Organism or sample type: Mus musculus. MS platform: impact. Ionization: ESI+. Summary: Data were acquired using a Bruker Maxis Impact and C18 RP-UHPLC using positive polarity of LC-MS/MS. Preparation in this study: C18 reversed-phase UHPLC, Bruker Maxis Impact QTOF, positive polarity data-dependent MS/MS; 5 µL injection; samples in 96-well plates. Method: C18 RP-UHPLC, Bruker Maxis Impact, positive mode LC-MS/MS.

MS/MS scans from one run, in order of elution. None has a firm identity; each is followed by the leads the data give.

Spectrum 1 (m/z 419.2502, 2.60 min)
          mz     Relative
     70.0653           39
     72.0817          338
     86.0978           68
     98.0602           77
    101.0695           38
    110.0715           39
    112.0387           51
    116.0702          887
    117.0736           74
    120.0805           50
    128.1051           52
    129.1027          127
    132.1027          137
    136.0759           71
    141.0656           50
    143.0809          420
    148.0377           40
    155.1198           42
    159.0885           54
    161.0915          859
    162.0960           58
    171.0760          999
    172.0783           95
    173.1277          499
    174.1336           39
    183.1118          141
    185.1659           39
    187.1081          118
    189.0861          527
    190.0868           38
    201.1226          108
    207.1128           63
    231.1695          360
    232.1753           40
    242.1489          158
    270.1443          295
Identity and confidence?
Tentatively CC(C)CC(NC(=O)C(NC(=O)C(NC(=O)C(N)CO)C(C)O)C(C)C)C(=O)O or a related isomer (C18H34N4O7, [M+H]+). Likely class: Carboxylic acids and derivatives.
Possible structures for C18H34N4O7 [M+H]+ (probability): CC(C)CC(NC(=O)C(NC(=O)C(NC(=O)C(N)CO)C(C)O)C(C)C)C(=O)O, p=22%; CCC(C)C(NC(=O)C(NC(=O)C(NC(=O)C(N)CO)C(C)O)C(C)C)C(=O)O (in silico), p=4%; none of these, p=74%
Assigned peaks: 72.0817 C4H10N+; 98.0602 C5H8NO+; 112.0387 C5H6NO2+; 116.0702 C5H10NO2+; 129.1027 C6H13N2O+; 132.1027 C6H14NO2+; 136.0759 C8H10NO+; 141.0656 C6H9N2O2+; 143.0809 C6H11N2O2+; 159.0885 C5H11N4O2+; 161.0915 C6H13N2O3+; 171.0760 C7H11N2O3+; 173.1277 C8H17N2O2+; 187.1081 C8H15N2O3+; 201.1226 C9H17N2O3+; 207.1128 C11H15N2O2+; 231.1695 C11H23N2O3+; 270.1443 C12H20N3O4+

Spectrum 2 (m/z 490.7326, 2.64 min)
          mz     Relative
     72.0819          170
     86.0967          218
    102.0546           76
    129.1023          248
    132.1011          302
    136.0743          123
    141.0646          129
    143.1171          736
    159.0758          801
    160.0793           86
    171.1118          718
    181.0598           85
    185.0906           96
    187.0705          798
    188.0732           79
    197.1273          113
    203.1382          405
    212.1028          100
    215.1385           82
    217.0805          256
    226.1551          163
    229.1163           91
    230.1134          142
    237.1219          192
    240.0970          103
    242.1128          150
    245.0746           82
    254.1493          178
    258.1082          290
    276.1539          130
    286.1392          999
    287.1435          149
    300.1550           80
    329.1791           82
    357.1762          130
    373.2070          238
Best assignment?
Small ions: 159.0758 C6H11N2O3+, 129.1023 C6H13N2O+, 102.0546 C4H8NO2+, 86.0967 C5H12N+. Possible markers: 86.0967 (leucine or isoleucine immonium).

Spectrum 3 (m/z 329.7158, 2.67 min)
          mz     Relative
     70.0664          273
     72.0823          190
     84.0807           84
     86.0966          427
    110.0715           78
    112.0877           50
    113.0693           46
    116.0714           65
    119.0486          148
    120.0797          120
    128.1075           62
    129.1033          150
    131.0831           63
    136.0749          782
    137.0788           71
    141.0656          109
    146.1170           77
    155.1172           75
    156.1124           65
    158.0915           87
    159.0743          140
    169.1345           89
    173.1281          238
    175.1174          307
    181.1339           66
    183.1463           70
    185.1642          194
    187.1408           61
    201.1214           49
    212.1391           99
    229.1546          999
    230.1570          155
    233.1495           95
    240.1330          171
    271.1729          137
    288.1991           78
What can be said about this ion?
Small ions: 128.1075 C7H14NO+, 116.0714 C5H10NO2+, 110.0715 C5H8N3+, 86.0966 C5H12N+, 84.0807 C5H10N+. Possible markers: 86.0966 (leucine or isoleucine immonium).

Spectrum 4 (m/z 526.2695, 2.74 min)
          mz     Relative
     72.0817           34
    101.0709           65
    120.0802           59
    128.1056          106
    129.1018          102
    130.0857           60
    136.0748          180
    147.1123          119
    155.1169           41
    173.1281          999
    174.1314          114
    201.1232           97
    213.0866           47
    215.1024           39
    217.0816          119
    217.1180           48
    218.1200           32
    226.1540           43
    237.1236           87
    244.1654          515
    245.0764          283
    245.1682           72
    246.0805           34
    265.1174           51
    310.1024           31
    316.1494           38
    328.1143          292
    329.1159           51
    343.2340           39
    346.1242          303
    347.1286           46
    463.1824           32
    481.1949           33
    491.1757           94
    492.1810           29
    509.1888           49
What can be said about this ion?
Small ions: 147.1123 C6H15N2O2+, 101.0709 C4H9N2O+.

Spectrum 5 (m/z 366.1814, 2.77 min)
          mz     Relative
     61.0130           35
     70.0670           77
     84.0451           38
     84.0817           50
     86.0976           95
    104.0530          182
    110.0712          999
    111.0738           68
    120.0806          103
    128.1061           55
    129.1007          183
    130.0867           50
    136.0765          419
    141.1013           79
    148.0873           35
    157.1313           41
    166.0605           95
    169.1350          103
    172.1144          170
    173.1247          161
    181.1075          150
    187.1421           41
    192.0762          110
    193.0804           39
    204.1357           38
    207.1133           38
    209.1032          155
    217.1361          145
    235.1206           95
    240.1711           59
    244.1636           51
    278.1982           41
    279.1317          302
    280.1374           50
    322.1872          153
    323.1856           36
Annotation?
Ion formula probably C16H29KN3O4+. Another ion of the same compound would help confirm this.
Assigned peaks: 84.0817 C5H10N+; 110.0712 C5H8N3+; 128.1061 C7H14NO+; 130.0867 C6H12NO2+; 136.0765 C8H10NO+; 166.0605 C7H8N3O2+; 192.0762 C9H10N3O2+; 217.1361 C13H22K+; 235.1206 C11H20KN2O+; 240.1711 C12H22N3O2+

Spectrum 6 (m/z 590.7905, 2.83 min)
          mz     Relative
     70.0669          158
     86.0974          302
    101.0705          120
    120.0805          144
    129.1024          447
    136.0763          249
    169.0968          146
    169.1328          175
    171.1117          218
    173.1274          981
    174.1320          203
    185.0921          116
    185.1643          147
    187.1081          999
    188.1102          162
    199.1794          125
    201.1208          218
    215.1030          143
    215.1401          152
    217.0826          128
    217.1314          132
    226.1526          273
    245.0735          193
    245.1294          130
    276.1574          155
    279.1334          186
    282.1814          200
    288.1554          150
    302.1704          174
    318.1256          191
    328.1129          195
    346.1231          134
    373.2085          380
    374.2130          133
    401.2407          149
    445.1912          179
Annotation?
Small ions: 136.0763 C8H10NO+, 129.1024 C6H13N2O+, 101.0705 C4H9N2O+. Possible markers: 136.0763 (tyrosine immonium).

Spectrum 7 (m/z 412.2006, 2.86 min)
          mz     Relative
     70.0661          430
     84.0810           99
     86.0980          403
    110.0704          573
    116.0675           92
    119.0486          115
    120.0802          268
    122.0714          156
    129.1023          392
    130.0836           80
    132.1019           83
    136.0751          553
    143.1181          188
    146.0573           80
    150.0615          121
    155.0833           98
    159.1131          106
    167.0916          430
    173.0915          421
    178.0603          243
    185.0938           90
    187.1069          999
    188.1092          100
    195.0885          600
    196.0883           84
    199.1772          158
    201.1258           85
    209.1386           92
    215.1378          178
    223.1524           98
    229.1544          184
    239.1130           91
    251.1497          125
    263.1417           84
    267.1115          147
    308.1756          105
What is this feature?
Small ions: 173.0915 C7H13N2O3+, 167.0916 C6H15O5+, 159.1131 C7H15N2O2+, 143.1181 C7H15N2O+, 132.1019 C6H14NO2+, 129.1023 C6H13N2O+, 122.0714 C6H8N3+, 84.0810 C5H10N+.

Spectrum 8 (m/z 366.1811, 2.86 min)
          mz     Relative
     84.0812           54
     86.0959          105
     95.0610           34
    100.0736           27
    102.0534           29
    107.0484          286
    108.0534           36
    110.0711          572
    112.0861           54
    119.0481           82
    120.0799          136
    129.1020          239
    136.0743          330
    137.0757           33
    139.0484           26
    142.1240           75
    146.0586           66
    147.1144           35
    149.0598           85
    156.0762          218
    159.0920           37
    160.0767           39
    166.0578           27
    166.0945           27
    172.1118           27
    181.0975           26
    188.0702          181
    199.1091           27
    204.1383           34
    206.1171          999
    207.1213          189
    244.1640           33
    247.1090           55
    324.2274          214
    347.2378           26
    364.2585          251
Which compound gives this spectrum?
Ion formula probably C16H29KN3O4+. Another ion of the same compound would help confirm this.
Assigned peaks: 84.0812 C5H10N+; 86.0959 C5H12N+; 107.0484 C7H7O+; 110.0711 C5H8N3+; 112.0861 C5H10N3+; 129.1020 C6H13N2O+; 149.0598 C9H9O2+; 156.0762 C6H10N3O2+; 188.0702 C11H10NO2+; 206.1171 C12H16NO2+; 247.1090 C13H20KO2+

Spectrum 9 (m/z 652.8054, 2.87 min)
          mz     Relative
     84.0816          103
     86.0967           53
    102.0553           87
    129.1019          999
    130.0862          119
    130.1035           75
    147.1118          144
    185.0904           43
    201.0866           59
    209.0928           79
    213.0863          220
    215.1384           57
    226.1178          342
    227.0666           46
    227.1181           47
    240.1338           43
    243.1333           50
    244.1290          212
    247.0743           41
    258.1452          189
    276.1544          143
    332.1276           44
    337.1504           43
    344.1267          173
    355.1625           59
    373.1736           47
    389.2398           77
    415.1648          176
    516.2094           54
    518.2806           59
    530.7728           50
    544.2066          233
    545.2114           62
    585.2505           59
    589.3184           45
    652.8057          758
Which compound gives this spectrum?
Small ions: 130.0862 C6H12NO2+, 102.0553 C4H8NO2+, 86.0967 C5H12N+.

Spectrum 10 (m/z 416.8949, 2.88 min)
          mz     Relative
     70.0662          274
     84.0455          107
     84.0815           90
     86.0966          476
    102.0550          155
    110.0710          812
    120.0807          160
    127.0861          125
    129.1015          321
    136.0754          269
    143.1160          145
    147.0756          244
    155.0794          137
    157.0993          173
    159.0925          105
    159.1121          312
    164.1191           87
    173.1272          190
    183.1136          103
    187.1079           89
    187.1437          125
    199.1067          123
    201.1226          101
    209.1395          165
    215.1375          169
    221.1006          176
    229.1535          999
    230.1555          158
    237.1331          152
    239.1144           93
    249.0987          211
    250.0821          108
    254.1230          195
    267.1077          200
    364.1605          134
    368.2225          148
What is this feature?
Small ions: 159.0925 C10H11N2+, 110.0710 C5H8N3+, 102.0550 C4H8NO2+, 86.0966 C5H12N+, 84.0815 C5H10N+. Possible markers: 110.0710 (histidine immonium), 86.0966 (leucine or isoleucine immonium).

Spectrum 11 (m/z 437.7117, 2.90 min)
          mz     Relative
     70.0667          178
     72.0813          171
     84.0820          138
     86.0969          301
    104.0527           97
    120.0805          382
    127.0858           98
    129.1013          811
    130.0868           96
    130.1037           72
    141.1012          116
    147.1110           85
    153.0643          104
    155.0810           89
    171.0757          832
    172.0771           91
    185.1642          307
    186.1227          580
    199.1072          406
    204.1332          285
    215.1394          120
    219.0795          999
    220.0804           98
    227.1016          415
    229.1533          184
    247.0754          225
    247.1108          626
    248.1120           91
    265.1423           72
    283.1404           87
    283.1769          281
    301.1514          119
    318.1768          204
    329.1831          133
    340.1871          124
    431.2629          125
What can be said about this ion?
Small ions: 130.0868 C6H12NO2+, 86.0969 C5H12N+, 72.0813 C4H10N+. Possible markers: 86.0969 (leucine or isoleucine immonium).

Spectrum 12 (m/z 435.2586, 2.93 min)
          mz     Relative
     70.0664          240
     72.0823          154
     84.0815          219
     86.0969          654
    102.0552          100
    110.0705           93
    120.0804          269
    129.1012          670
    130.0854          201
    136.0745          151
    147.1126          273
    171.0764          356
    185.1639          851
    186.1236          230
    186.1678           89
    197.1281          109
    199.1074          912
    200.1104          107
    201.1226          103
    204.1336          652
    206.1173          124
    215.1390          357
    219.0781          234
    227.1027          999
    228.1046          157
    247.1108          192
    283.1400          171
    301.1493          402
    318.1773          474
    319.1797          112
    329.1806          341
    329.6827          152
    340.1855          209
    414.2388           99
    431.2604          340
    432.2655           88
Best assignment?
Small ions: 171.0764 C7H11N2O3+, 147.1126 C6H15N2O2+, 102.0552 C4H8NO2+, 86.0969 C5H12N+, 84.0815 C5H10N+. Possible markers: 86.0969 (leucine or isoleucine immonium), 84.0815 (lysine or pipecolate immonium).

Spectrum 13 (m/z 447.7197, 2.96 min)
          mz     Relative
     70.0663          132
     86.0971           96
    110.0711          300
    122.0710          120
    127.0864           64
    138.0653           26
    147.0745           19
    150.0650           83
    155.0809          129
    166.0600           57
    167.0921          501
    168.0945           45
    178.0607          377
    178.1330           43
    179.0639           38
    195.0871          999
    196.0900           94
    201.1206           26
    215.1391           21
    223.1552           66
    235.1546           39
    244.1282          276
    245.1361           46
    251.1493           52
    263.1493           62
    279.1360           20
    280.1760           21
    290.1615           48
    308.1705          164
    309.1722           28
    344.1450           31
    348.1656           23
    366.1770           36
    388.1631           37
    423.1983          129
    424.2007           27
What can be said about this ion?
Small ions: 122.0710 C6H8N3+, 110.0711 C5H8N3+, 86.0971 C5H12N+. Possible markers: 110.0711 (histidine immonium).

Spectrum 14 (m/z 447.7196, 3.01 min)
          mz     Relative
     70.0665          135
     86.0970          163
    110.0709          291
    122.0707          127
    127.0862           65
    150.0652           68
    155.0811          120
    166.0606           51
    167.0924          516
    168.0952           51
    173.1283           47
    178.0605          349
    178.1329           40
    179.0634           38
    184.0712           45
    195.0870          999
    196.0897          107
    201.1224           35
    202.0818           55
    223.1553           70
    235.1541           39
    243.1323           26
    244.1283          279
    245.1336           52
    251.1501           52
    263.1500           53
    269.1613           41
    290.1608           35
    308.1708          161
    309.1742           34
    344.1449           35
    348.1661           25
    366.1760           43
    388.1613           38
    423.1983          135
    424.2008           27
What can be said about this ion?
Small ions: 122.0707 C6H8N3+, 110.0709 C5H8N3+, 86.0970 C5H12N+. Possible markers: 110.0709 (histidine immonium).

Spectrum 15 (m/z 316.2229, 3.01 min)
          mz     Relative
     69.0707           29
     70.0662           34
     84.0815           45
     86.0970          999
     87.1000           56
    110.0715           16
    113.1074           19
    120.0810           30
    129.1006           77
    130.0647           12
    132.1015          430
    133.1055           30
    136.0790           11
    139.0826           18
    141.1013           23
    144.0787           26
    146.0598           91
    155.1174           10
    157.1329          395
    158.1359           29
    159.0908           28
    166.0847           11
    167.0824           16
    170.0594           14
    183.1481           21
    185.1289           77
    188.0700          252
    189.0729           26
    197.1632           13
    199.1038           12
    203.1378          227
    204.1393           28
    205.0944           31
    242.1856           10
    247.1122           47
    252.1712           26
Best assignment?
Ion formula probably C15H30N3O4+. This scan alone may not settle the call.
Assigned peaks: 84.0815 C5H10N+; 86.0970 C5H12N+; 132.1015 C6H14NO2+; 146.0598 C9H8NO+; 157.1329 C8H17N2O+; 185.1289 C9H17N2O2+

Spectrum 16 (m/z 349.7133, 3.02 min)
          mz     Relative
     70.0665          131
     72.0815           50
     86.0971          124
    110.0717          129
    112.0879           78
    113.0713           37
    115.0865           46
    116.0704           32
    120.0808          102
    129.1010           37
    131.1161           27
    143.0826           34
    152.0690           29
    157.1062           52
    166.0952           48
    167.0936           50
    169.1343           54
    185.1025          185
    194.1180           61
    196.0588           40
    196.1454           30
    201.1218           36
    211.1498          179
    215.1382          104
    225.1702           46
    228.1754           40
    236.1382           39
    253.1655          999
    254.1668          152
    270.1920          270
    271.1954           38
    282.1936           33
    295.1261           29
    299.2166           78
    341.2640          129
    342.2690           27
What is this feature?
Small ions: 86.0971 C5H12N+, 72.0815 C4H10N+.
